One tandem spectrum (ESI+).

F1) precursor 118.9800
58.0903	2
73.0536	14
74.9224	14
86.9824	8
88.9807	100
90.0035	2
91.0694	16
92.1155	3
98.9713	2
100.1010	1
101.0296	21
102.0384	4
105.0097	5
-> Reads as inorganic or metal-containing ion. A better scan would help confirm this. Retention time: 71 s.

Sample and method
Organism: Homo sapiens
MS platform: LTQ Orbitrap Velos (Thermo Scientific)
Material: maternal plasma
Data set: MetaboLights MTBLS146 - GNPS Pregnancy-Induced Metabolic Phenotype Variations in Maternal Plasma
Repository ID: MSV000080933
